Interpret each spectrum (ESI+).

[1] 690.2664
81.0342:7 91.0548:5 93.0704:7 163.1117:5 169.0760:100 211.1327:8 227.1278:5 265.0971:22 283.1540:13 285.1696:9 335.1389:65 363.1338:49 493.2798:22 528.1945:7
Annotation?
Small ions: 163.1117 C11H15O+, 93.0704 C7H9+, 91.0548 C7H7+, 81.0342 C5H5O+. No confident formula. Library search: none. Collision energy 27.5.

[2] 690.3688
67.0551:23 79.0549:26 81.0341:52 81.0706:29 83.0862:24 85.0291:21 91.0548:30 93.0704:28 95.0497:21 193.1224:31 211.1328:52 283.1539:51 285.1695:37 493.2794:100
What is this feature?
Tentatively the lipid MGDG 24:5;O4 (C33H52O14, [M+NH4]+). Confidence 0.52. Collision energy 27.5.

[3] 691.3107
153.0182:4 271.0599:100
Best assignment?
Candidate ion formulas, none certain: C39H47O11+, score 0.63. Top candidate: [M+H]+ of C39H46O11. Assuming C39H47O11+: assigned ions: 271.0599 C15H11O5+, 153.0182 C7H5O4+. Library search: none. Collision energy 27.5.

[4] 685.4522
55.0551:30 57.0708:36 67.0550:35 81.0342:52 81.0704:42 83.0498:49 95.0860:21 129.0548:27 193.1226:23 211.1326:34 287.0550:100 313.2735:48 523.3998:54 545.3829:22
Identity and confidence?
Mass differences fit C6H10O5 to 523.3998. Ion formula probably C37H65O11+. Confidence 0.63. Collision energy 27.5.

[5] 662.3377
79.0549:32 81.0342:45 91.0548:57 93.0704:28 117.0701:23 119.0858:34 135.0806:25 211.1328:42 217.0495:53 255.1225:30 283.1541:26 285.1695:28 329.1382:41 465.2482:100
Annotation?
Assigned ions: 465.2482 C25H37O8+, 217.0495 C12H9O4+, 91.0548 C7H7+. Ion formula probably C31H52NO14+. Confidence 0.76. Collision energy 27.5.

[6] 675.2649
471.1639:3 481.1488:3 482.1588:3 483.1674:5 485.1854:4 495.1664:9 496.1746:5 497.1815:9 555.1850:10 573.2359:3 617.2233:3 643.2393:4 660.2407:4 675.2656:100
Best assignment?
Mass differences fit CH4O to 643.2393. Candidate ion formulas, none certain: C35H39N4O10+, score 0.11. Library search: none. Collision energy 27.5.

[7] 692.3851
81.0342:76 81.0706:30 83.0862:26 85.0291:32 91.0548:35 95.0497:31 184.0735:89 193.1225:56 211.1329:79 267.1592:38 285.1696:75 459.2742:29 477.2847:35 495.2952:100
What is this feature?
Small ions: 95.0497 C6H7O+, 91.0548 C7H7+, 85.0291 C4H5O2+, 81.0706 C6H9+, 81.0342 C5H5O+. Possible markers: 91.0548 (benzyl or tropylium). No confident formula. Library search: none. Collision energy 27.5.

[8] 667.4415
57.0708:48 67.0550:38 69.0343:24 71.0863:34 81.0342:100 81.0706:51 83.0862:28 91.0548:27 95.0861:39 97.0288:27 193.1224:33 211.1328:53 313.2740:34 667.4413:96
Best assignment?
Small ions: 97.0288 C5H5O2+, 95.0861 C7H11+, 83.0862 C6H11+, 81.0706 C6H9+, 81.0342 C5H5O+. Candidate ion formulas, none certain: C37H63O10+, score 0.69. Top candidate: [M+H]+ of C37H62O10. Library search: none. Collision energy 27.5.

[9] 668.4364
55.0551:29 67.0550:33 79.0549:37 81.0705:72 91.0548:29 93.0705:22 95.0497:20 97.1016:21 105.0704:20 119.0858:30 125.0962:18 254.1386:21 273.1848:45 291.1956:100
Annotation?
Ion formula probably C36H62NO10+. Confidence 0.79. Collision energy 27.5.

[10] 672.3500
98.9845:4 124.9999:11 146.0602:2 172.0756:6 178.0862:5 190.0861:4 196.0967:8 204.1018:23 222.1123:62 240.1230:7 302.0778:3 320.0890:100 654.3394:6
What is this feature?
Small ions: 172.0756 C11H10NO+. Candidate ion formulas, none certain: C38H51NNaO8+, score 0.13. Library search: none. Collision energy 27.5.

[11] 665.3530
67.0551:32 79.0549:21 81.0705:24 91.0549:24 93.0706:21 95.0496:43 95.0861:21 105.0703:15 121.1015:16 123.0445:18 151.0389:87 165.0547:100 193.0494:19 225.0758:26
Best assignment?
Ion formula probably C35H53O12+. Confidence 0.55. Collision energy 27.5.

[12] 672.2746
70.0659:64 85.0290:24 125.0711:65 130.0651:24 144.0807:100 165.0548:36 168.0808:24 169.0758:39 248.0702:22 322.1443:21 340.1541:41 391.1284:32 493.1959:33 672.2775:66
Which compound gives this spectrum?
Small ions: 144.0807 C10H10N+, 130.0651 C9H8N+, 125.0711 C6H9N2O+, 85.0290 C4H5O2+. Possible markers: 130.0651 (indole methylene). No confident formula. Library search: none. Collision energy 27.5.

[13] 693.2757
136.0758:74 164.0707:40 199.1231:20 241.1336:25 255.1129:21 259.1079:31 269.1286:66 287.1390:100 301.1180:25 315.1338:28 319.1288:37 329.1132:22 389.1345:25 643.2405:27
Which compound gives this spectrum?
Assigned ions: 319.1288 C16H19N2O5+, 287.1390 C16H19N2O3+, 269.1286 C16H17N2O2+, 259.1079 C14H15N2O3+, 164.0707 C9H10NO2+, 136.0758 C8H10NO+. Likely formula C35H40N4O11 ([M+H]+, ion C35H41N4O11+). Confidence 0.80. Collision energy 27.5.

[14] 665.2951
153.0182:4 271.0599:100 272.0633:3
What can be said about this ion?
Candidate ion formulas, none certain: C37H45O11+, score 0.75. Top candidate: [M+H]+ of C37H44O11. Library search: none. Collision energy 27.5.

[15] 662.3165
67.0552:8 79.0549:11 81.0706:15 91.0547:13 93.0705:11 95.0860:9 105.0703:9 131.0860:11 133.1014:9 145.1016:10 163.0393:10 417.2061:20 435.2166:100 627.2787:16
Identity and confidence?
Ion formula probably C34H48NO12+. Confidence 0.57. Collision energy 27.5.

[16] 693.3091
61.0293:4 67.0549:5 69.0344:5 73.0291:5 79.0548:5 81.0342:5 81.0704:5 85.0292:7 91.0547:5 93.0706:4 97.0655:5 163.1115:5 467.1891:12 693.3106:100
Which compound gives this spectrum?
Small ions: 91.0547 C7H7+, 81.0704 C6H9+, 81.0342 C5H5O+, 79.0548 C6H7+, 73.0291 C3H5O2+. Possible markers: 91.0547 (benzyl or tropylium). No confident formula. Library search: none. Collision energy 27.5.

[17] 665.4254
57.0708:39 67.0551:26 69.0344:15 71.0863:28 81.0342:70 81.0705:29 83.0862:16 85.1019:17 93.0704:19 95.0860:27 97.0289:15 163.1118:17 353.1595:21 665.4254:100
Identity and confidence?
Ion formula probably C37H61O10+. Confidence 0.87. Collision energy 27.5.

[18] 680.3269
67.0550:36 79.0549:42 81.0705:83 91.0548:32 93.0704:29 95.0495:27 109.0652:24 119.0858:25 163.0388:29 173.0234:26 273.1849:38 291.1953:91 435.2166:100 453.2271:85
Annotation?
Likely formula C34H46O13 ([M+NH4]+, ion C34H50NO13+). Confidence 0.92. Collision energy 27.5.

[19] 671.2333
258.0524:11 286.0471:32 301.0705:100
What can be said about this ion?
Candidate ion formulas, none certain: C34H39O14+, score 0.54. Top candidate: [M+H]+ of C34H38O14. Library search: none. Collision energy 27.5.

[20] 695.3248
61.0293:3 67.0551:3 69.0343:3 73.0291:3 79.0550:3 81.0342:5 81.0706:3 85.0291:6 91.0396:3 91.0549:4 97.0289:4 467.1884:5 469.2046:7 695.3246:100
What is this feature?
Small ions: 97.0289 C5H5O2+, 91.0549 C7H7+, 91.0396 C3H7O3+, 85.0291 C4H5O2+. Possible markers: 91.0549 (benzyl or tropylium). No confident formula. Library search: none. Collision energy 27.5.

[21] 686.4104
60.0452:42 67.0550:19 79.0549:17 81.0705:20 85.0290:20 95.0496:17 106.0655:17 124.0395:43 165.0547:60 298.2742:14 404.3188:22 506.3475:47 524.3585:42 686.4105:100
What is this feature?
Mass differences fit C6H10O5 to 524.3585, C6H12O6 to 506.3475. Ion formula probably C35H60NO12+. Confidence 0.82. Collision energy 27.5.

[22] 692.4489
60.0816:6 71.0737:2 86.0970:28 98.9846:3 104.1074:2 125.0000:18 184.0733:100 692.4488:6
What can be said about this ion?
Ion formula probably C35H67NO10P+. Collision energy 27.5.

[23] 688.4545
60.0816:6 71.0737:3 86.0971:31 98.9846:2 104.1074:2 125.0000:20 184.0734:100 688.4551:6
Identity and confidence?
Ion formula probably C36H67NO9P+. Class: Glycerophospholipids. Confidence 0.88. Collision energy 27.5.

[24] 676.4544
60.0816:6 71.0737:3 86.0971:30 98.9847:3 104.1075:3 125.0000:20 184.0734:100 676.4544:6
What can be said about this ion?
Ion formula probably C35H67NO9P+. Collision energy 27.5.

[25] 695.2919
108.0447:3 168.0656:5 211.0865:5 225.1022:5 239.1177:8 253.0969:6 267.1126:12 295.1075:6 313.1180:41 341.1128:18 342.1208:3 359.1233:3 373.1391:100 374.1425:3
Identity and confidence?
Likely formula C35H42N4O11 ([M+H]+, ion C35H43N4O11+). Class: Tetrapyrroles and derivatives. Confidence 0.81. Collision energy 27.5.

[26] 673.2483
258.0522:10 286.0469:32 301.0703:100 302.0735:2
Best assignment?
Composition C34H41O14+; not identified further. Collision energy 27.5.

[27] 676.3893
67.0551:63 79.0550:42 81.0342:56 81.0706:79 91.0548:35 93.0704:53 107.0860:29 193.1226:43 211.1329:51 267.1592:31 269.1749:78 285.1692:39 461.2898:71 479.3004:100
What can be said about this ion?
Likely formula C33H54O13 ([M+NH4]+, ion C33H58NO13+). Confidence 0.83. Collision energy 27.5.

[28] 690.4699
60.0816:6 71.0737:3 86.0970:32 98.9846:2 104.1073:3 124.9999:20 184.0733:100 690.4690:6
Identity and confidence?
Small ions: 86.0970 C5H12N+. Candidate ion formulas, none certain: C36H69NO9P+, score 0.70. Top candidate: [M+H]+ of C36H68NO9P. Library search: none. Collision energy 27.5.

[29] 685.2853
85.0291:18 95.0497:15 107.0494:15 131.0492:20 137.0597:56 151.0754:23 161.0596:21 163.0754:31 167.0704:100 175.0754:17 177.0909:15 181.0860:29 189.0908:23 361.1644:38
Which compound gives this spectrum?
Ion formula probably C36H45O13+. Confidence 0.63. Collision energy 27.5.

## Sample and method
Species named by the depositors: Lonicera japonica
Mass spectrometer: Q Exactive
Study: Reference metabolome of Lonicera japonica, several tissues, redundant spectra removed
